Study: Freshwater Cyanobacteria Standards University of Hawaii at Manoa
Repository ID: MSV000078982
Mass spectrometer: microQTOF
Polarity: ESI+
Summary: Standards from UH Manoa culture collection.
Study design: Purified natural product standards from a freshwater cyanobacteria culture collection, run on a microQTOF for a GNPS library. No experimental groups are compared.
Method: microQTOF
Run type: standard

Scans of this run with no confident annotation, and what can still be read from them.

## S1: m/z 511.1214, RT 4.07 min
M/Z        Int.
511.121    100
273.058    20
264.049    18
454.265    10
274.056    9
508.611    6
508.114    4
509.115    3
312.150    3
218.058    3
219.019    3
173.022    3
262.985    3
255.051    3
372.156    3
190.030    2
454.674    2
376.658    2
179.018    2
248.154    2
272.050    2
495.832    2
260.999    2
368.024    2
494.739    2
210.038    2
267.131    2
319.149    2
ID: Ion formula probably C24H24NaO11+. This scan alone may not settle the call. Estimated probability 0.80.
Fragment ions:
  273.058 C9H14NaO8+
  260.999 C10H6NaO7+
  255.051 C11H11O7+

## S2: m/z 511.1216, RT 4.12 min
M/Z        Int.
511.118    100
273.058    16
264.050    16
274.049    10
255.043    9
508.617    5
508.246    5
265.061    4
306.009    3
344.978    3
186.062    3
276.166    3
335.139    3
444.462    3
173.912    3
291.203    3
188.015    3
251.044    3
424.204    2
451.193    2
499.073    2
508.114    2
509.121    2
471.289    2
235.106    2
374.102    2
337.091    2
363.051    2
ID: Ion formula probably C24H24NaO11+. This scan alone may not settle the call.

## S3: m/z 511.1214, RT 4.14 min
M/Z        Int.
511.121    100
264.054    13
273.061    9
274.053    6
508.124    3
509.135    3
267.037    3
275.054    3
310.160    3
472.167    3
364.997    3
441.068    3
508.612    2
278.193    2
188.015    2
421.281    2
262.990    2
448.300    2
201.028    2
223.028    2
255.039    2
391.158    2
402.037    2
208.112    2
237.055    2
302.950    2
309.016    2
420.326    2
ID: Ion formula probably C24H24NaO11+. This scan alone may not settle the call.

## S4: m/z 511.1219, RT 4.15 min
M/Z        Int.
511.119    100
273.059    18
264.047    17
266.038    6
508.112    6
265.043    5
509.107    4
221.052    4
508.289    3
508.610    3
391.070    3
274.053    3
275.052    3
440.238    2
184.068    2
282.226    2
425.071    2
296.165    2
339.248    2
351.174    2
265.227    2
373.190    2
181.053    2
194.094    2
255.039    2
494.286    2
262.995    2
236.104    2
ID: Ion formula probably C24H24NaO11+. This scan alone may not settle the call.

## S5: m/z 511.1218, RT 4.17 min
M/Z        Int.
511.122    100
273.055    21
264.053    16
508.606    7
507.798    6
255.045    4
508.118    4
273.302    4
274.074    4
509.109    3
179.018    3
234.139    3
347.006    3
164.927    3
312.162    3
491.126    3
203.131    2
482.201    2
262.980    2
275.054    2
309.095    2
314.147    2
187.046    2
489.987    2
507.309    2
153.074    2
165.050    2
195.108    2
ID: Ion formula probably C24H24NaO11+. Estimated probability 0.61.
Fragment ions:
  511.122 precursor
  187.046 C4H11O8+

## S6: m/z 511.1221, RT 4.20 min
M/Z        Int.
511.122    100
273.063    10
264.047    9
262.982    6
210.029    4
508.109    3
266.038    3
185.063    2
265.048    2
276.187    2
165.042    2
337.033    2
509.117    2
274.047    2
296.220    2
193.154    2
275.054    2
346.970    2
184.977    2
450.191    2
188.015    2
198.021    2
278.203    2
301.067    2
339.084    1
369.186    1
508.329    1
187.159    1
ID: Ion formula probably C24H24NaO11+.

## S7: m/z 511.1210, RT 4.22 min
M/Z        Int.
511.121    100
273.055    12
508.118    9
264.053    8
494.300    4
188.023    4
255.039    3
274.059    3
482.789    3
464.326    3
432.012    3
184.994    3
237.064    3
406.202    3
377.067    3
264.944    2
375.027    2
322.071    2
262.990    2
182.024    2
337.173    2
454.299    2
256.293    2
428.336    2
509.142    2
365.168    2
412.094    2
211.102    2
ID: Ion formula probably C24H24NaO11+. This scan alone may not settle the call.

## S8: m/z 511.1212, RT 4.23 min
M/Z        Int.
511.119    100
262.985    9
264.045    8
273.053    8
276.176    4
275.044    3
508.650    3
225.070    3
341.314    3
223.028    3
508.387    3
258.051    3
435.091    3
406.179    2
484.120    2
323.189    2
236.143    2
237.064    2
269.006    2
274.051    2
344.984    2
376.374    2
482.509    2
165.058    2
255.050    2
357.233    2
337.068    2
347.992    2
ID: Ion formula probably C24H24NaO11+. This scan alone may not settle the call.

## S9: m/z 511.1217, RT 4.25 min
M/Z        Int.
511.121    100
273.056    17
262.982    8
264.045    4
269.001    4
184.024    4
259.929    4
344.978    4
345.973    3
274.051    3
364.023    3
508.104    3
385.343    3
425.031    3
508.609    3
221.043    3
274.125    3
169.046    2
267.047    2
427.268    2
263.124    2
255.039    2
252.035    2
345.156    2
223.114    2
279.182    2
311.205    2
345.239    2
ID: Ion formula probably C24H24NaO11+. This scan alone may not settle the call.

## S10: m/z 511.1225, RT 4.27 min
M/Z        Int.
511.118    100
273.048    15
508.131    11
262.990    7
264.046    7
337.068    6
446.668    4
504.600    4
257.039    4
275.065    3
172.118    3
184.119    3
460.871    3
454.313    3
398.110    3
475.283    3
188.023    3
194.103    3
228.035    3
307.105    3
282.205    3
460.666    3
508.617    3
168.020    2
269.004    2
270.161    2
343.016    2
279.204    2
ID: Ion formula probably C24H24NaO11+. This scan alone may not settle the call.

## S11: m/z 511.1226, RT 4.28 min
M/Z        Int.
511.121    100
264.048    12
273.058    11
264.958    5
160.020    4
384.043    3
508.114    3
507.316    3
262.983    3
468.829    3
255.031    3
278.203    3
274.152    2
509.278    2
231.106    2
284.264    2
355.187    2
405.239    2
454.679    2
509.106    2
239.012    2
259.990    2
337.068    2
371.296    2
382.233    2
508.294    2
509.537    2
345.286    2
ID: Ion formula probably C24H24NaO11+.

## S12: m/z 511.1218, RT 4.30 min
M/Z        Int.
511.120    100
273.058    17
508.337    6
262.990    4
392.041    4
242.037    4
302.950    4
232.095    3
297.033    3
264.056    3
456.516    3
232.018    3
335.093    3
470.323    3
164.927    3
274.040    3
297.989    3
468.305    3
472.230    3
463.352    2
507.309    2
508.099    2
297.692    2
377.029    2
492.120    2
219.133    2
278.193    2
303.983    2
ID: Ion formula probably C24H24NaO11+. This scan alone may not settle the call.

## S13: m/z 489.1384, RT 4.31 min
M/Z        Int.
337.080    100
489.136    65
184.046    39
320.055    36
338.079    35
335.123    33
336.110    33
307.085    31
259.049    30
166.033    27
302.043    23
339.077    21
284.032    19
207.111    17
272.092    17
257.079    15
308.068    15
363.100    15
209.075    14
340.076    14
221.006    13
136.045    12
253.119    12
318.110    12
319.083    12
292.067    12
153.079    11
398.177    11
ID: Ion formula probably C24H25O11+. Another ion of the same compound would help confirm this. Much of the strong signal is not assigned to this ion.

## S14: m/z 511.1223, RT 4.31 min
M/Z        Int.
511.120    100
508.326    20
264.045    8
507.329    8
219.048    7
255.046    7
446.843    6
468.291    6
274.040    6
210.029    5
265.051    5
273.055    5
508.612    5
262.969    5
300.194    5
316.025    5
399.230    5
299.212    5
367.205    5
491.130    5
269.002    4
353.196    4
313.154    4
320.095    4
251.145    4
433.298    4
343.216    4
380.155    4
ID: Ion formula probably C24H24NaO11+. This scan alone may not settle the call.

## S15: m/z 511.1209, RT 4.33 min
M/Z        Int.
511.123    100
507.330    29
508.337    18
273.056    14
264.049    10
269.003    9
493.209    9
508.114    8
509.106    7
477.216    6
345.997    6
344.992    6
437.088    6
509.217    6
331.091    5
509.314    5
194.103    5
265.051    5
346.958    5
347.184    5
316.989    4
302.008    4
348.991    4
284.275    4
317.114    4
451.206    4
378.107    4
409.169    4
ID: Ion formula probably C24H24NaO11+. This scan alone may not settle the call.

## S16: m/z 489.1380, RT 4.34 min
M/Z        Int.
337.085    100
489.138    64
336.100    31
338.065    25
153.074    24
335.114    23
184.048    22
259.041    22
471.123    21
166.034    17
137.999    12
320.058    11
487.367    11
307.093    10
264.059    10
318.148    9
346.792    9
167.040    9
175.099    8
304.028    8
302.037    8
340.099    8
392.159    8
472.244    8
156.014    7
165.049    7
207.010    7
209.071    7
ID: Ion formula probably C24H25O11+. Another ion of the same compound would help confirm this. Estimated probability 0.55.
Fragment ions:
  489.138 precursor
  337.085 C23H13O3+
  335.114 C17H19O7+

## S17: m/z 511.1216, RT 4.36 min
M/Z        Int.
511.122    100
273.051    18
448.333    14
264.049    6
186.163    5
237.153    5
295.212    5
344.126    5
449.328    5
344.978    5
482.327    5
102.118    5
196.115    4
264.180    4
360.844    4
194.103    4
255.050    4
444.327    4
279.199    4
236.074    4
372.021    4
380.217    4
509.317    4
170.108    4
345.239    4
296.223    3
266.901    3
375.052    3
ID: Ion formula probably C24H24NaO11+. This scan alone may not settle the call.

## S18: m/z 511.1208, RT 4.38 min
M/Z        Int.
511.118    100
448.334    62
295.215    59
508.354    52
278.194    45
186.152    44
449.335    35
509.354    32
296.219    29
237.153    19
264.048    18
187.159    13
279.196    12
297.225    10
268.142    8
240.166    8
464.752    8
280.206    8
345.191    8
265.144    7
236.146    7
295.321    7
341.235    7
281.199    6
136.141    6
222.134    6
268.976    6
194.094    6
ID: Ion formula probably C24H24NaO11+. This scan alone may not settle the call. Much of the strong signal is not assigned to this ion.

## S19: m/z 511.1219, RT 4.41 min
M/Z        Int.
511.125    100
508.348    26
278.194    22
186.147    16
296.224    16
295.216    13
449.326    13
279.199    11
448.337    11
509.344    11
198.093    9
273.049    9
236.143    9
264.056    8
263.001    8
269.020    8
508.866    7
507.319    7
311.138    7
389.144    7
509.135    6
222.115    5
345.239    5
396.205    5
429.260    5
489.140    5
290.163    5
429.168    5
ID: Ion formula probably C24H24NaO11+. This scan alone may not settle the call. Much of the strong signal is not assigned to this ion.
